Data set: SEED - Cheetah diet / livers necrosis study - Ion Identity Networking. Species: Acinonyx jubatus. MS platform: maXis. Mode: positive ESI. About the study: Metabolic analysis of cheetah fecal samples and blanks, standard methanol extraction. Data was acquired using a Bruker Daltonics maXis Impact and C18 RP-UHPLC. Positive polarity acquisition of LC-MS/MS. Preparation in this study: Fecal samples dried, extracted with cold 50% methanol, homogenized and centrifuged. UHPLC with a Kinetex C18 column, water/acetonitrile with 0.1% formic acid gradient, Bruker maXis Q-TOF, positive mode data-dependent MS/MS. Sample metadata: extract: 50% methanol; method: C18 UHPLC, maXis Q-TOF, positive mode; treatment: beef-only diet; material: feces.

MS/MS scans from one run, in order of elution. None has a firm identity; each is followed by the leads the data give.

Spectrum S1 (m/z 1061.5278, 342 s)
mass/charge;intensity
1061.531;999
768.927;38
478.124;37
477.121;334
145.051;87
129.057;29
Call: [M+Na]+ of C53H82O20; a weak lead is 3-Rha(1-2)Ara(1-2)GluA-22-DDMP Soyasaponenol B (NMR), CC1=C(O)C(=O)CC(OC2CC(C)(C)CC3C4=CCC5C6(C)CCC(OC7OC(C(=O)O)C(O)C(O)C7OC7OCC(O)C(O)C7OC7OC(C)C(O)C(O)C7O)C(C)(CO)C6CCC5(C)C4(C)CCC23C)O1 or something close to it. Likely class: Organooxygen compounds. A better scan would help confirm this. Estimated probability 0.55.
Possible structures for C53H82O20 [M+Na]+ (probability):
  0.34 3-Rha(1-2)Ara(1-2)GluA-22-DDMP Soyasaponenol B (NMR), CC1=C(O)C(=O)CC(OC2CC(C)(C)CC3C4=CCC5C6(C)CCC(OC7OC(C(=O)O)C(O)C(O)C7OC7OCC(O)C(O)C7OC7OC(C)C(O)C(O)C7O)C(C)(CO)C6CCC5(C)C4(C)CCC23C)O1
  0.66 none of these

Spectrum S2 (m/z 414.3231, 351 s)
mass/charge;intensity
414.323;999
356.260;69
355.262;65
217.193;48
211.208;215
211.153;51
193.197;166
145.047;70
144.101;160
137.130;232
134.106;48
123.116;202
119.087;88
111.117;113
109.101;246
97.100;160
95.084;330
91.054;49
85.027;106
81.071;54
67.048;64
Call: Main product ions: 211.208 C14H27O+, 193.197 C14H25+, 123.116 C9H15+, 109.101 C8H13+, 97.100 C7H13+, 95.084 C7H11+. A weak lead: CAR 16:1;O, C23H43NO5, [M+H]+. Estimated probability 0.51.

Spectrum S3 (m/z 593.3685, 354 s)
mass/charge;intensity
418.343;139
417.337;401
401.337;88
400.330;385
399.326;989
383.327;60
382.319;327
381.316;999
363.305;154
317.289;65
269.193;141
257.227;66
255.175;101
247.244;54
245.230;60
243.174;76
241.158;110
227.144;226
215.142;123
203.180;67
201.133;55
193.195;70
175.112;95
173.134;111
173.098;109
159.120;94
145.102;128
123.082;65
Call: Mass differences fit C6H8O6 to 417.337. Ion C33H53O9+, likely [M+H]+ of C33H52O9; structure open. Estimated probability 0.74.

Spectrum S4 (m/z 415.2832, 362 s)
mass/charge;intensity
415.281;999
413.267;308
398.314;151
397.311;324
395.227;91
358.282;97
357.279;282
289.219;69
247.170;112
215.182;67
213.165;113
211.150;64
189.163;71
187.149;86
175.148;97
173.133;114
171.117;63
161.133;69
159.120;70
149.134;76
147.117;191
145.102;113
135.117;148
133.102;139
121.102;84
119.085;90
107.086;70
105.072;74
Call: Composition C24H40NaO4+; not identified further. Likely class: Steroids and steroid derivatives. Estimated probability 1.00.

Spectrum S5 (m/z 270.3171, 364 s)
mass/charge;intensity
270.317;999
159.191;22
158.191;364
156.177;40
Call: [M]+ of C18H40N, probably Dimethyldioctylammonium, CCCCCCCC[N+](C)(C)CCCCCCCC. Likely class: Organonitrogen compounds. Estimated probability 0.83.
Possible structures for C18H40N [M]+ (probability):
  0.83 Dimethyldioctylammonium, CCCCCCCC[N+](C)(C)CCCCCCCC
  0.17 none of these

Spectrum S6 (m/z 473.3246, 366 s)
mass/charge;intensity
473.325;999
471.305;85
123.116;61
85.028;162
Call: Likely trihydroxycholestanoic acid, CC(CCCC(C)C1CCC2C3C(O)CC4CC(O)CCC4(C)C3CC(O)C12C)C(=O)O or a close isomer (C27H46O5, [M+Na]+). Likely class: Steroids and steroid derivatives. A better scan would help confirm this. Estimated probability 0.74.
Possible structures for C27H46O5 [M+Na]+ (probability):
  0.13 trihydroxycholestanoic acid, CC(CCCC(C)C1CCC2C3C(O)CC4CC(O)CCC4(C)C3CC(O)C12C)C(=O)O
  0.04 CCC1C(O)C2C(CC(O)C3(C)C(C(C)CC(C)C(=O)O)CCC23)C2(C)CCC(O)CC12
  0.83 none of these

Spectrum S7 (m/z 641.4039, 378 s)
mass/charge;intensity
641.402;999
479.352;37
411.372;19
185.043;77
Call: Mass differences fit C6H10O5 to 479.352. Best ion formula, uncertain: C36H58NaO8+. Estimated probability 0.90.
Possible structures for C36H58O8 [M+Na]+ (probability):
  0.30 CC1(C)CCC2(C(=O)OC3OC(CO)C(O)C(O)C3O)CCC3(C)C(=CCC4C5(C)CCC(O)C(C)(C)C5CCC43C)C2C1
  0.17 Clavaric acid, CC(CCC(O)C(C)(C)O)C1CCC2(C)C3=C(CCC12C)C1(C)CC(OC(=O)CC(C)(O)CC(=O)O)C(=O)C(C)(C)C1CC3
  0.09 CC1CCC2(C(=O)OC3OC(CO)C(O)C(O)C3O)CCC3(C)C(=CCC4C5(C)CCCC(C)(C)C5CCC43C)C2C1(C)O
  0.44 none of these

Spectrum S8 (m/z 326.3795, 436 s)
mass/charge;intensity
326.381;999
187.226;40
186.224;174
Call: Didecyl-dimethylammonium, CCCCCCCCCC[N+](C)(C)CCCCCCCCCC or a close isomer (C22H48N, [M]+). Likely class: Organonitrogen compounds. Estimated probability 0.96.
Possible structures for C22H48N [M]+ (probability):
  0.96 Didecyl-dimethylammonium, CCCCCCCCCC[N+](C)(C)CCCCCCCCCC
  0.04 none of these

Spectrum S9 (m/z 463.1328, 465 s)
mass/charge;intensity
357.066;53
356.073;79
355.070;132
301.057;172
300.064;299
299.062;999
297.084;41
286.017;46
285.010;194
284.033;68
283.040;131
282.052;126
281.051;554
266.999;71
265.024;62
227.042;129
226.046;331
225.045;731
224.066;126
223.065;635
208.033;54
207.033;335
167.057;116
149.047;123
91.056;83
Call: No confident formula. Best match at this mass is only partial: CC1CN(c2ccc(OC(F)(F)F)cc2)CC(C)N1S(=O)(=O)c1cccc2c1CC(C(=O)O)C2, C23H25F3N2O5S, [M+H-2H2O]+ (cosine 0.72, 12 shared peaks).

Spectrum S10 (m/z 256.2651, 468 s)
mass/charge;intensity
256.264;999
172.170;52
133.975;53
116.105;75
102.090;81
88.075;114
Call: Ion C16H34NO+, likely [M+H]+ of C16H33NO; structure open.

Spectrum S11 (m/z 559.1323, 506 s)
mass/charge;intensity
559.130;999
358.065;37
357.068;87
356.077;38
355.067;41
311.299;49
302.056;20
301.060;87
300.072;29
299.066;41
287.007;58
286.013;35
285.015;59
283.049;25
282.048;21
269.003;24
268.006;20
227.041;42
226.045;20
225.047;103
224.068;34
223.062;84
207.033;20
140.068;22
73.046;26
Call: Reads as siloxane background ion. A better scan would help confirm this. Estimated probability 0.93.

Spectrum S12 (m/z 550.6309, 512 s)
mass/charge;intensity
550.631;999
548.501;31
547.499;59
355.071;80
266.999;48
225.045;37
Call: Composition C38H80N+; not identified further.

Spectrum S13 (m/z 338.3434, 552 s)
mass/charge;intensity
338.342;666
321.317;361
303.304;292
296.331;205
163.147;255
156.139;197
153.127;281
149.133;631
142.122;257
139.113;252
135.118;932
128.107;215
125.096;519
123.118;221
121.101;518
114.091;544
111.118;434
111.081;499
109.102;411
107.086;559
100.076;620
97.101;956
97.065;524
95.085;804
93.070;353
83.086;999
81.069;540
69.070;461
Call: Mass differences fit NH3 to 321.317, C2H2O to 296.331. Main product ions: 149.133 C11H17+, 135.118 C10H15+, 100.076 C5H10NO+, 97.101 C7H13+, 95.085 C7H11+, 83.086 C6H11+. Ion C22H44NO+, likely [M+H]+ of C22H43NO; structure open. Likely class: Fatty Acyls. Estimated probability 0.96.

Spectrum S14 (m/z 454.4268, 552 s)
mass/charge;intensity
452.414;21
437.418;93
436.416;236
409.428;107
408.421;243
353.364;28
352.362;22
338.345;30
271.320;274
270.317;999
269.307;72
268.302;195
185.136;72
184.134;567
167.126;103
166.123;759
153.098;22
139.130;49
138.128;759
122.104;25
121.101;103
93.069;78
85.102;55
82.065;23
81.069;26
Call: Mass differences fit H2O to 436.416, CH2O2 to 408.421. Fragment formulas: 436.416 C28H54NO2+, 408.421 C27H54NO+, 270.317 C18H40N+, 184.134 C10H18NO2+, 166.123 C10H16NO+, 138.128 C9H16N+. [M+H]+ of C28H55NO3; a weak lead is 10-(octadecylamino)-10-oxodecanoic acid, CCCCCCCCCCCCCCCCCCNC(=O)CCCCCCCCC(=O)O or something close to it. Likely class: Fatty Acyls. Estimated probability 0.69.
Possible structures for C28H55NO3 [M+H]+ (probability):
  0.69 10-(octadecylamino)-10-oxodecanoic acid, CCCCCCCCCCCCCCCCCCNC(=O)CCCCCCCCC(=O)O
  0.31 none of these

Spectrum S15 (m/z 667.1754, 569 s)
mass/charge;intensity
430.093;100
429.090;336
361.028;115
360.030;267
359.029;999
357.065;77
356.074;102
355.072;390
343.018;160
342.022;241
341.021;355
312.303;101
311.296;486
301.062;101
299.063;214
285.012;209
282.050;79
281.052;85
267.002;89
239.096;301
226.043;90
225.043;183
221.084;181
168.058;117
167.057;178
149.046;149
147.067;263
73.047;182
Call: Reads as siloxane background ion. Estimated probability 0.95.

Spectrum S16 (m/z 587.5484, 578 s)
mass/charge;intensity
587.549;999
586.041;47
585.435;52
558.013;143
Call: Composition C36H72N2NaO2+; not identified further. Another ion of the same compound would help confirm this.

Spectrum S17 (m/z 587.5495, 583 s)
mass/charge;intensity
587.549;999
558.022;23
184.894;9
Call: Composition C36H72N2NaO2+; not identified further. Another ion of the same compound would help confirm this.

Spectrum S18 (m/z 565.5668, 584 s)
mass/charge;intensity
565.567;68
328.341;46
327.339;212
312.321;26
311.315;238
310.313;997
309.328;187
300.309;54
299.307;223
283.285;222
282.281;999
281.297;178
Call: Fragment formulas: 327.339 C20H43N2O+, 310.313 C20H40NO+, 309.328 C20H41N2+, 299.307 C18H39N2O+, 282.281 C18H36NO+, 281.297 C18H37N2+. Likely N-[2-(hexadecanoylamino)ethyl]octadecanamide, CCCCCCCCCCCCCCCCCC(=O)NCCNC(=O)CCCCCCCCCCCCCCC or a close isomer (C36H72N2O2, [M+H]+). Likely class: Fatty Acyls. Estimated probability 0.73.
Possible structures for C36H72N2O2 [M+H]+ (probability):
  0.73 N-[2-(hexadecanoylamino)ethyl]octadecanamide, CCCCCCCCCCCCCCCCCC(=O)NCCNC(=O)CCCCCCCCCCCCCCC
  0.27 none of these

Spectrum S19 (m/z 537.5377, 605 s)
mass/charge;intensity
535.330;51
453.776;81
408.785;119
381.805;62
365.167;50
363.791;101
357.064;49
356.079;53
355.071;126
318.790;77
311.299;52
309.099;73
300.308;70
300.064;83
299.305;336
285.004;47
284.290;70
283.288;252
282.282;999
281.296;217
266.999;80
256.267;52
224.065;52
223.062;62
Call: [M+H]+ of C34H68N2O2; a weak lead is N-[2-(hexadecanoylamino)ethyl]hexadecanamide, CCCCCCCCCCCCCCCC(=O)NCCNC(=O)CCCCCCCCCCCCCCC or something close to it. Likely class: Fatty Acyls. Estimated probability 0.61.
Possible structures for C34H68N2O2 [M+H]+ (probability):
  0.61 N-[2-(hexadecanoylamino)ethyl]hexadecanamide, CCCCCCCCCCCCCCCC(=O)NCCNC(=O)CCCCCCCCCCCCCCC
  0.39 none of these
